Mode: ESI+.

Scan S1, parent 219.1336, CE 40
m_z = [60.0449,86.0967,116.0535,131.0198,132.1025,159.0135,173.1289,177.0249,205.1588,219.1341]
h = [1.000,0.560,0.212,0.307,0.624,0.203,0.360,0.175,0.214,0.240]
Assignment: Neutral losses: CH2O2 to 173.1289. [M+H]+ of C9H18N2O4; a weak lead is Serylleucine, CC(C)CC(NC(=O)C(N)CO)C(=O)O or something close to it. Class: Carboxylic acids and derivatives. The spectrum may be mixed. Elutes at 2.1 min.
Structure candidates for C9H18N2O4 [M+H]+, most likely first: Serylleucine, CC(C)CC(NC(=O)C(N)CO)C(=O)O, p=0.60; none of these, p=0.40

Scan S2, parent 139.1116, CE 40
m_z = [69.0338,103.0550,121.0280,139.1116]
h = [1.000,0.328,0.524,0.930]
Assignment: Tentative composition C9H15O+. Elutes at 2.1 min.

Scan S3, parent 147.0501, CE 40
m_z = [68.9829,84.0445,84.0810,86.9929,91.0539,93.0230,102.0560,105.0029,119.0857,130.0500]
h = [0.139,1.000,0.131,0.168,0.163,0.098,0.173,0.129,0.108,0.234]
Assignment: Neutral losses: C3H6 to 105.0029. Formula: undetermined. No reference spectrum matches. Elutes at 2.1 min.

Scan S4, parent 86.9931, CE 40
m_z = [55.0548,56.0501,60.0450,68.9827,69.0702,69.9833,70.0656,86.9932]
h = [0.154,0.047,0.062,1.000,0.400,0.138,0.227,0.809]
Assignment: Neutral losses: H2O to 68.9827. Formula: undetermined. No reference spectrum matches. Elutes at 2.1 min.

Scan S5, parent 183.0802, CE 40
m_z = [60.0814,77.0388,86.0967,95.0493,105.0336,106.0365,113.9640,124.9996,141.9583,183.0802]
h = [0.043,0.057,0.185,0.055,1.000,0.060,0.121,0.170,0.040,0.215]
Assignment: Neutral losses: C6H6 to 105.0336. Low-mass fragments fit 86.0967 C5H12N+, 77.0388 C6H5+. Formula: undetermined. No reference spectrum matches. Elutes at 2.1 min.

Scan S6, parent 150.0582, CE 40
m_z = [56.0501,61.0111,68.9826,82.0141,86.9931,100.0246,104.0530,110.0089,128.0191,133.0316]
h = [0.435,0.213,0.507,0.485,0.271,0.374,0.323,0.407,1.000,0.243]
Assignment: Neutral losses: NH3 to 133.0316, CH2O2 to 104.0530. Composition C5H12NO2S+; not identified further. Much of the strong signal is not assigned to this ion. Elutes at 2.1 min.

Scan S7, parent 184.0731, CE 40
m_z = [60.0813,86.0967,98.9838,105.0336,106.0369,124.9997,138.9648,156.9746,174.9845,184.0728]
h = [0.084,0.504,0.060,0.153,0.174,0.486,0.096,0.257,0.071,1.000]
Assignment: Neutral losses: C3H9N to 124.9997, H3PO4 to 86.0967. [M]+ of C5H15NO4P, probably Phosphocholine, C[N+](C)(C)CCOP(=O)([O-])O. Class: Organonitrogen compounds. Elutes at 2.1 min.
Structure candidates for C5H14NO4P [M]+, most likely first: Phosphocholine, C[N+](C)(C)CCOP(=O)([O-])O, p=0.72; none of these, p=0.28

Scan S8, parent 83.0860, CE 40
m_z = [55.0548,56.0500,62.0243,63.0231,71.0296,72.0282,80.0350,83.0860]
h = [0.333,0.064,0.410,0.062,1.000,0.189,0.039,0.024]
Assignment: Neutral losses: C2H4 to 55.0548. Low-mass fragments fit 55.0548 C4H7+. Formula: undetermined. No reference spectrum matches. The spectrum may be mixed. Elutes at 2.1 min.

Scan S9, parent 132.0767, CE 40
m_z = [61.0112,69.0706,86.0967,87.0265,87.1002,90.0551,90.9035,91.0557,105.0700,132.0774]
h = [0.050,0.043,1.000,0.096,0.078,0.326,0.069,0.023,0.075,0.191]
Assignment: Composition C4H10N3O2+; not identified further. Much of the strong signal is not assigned to this ion. The spectrum may be mixed. Elutes at 2.1 min.

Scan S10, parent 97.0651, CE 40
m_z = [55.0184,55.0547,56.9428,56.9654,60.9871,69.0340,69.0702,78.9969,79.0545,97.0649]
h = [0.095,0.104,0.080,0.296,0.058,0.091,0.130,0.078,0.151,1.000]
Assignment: Neutral losses: H2O to 79.0545, CO to 69.0702, C2H2O to 55.0547, C3H6 to 55.0184. Low-mass fragments fit 79.0545 C6H7+, 69.0702 C5H9+, 69.0340 C4H5O+, 55.0547 C4H7+, 55.0184 C3H3O+. Formula: undetermined. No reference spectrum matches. Elutes at 2.1 min.

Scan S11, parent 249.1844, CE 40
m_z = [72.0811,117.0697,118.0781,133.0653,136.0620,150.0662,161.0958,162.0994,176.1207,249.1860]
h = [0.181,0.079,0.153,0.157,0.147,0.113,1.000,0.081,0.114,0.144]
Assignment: Likely formula C16H24O2 ([M+H]+, ion C16H25O2+). Elutes at 2.1 min.

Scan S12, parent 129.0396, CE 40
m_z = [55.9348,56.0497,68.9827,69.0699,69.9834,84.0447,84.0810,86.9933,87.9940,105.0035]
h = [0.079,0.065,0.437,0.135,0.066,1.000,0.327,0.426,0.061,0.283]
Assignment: Probably not a sample metabolite as such: magnesium adduct ion, MgC4H9O3+. The spectrum may be mixed. Elutes at 2.1 min.

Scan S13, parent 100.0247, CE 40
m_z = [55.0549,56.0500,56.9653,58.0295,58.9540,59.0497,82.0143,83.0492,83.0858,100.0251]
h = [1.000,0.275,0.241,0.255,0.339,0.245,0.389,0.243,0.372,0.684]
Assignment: Neutral losses: H2O to 82.0143. Formula: undetermined. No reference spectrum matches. Elutes at 2.1 min.

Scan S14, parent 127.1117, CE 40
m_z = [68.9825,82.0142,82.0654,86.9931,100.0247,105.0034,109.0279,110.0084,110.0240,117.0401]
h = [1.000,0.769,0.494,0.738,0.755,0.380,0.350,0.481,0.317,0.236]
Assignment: Tentative composition C8H15O+. This ion alone may not settle the call. Much of the strong signal is not assigned to this ion. The spectrum may be mixed. Elutes at 2.1 min.

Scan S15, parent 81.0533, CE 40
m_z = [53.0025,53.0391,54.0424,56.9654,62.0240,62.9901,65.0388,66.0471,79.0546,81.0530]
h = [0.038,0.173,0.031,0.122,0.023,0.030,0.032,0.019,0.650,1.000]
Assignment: Formula: undetermined. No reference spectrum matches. The spectrum may be mixed. Elutes at 2.1 min.

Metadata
Source: Homo sapiens
Acquired on: Thermo Q Exactive HF-X Orbitrap
Strain: SNU-668 Erastin-resistant
Method: positive ion mode
Genotype: ESRP1 knockdown (shRNA)
Material: gastric cancer cells
This injection: sample source: siESRP1_1
Project: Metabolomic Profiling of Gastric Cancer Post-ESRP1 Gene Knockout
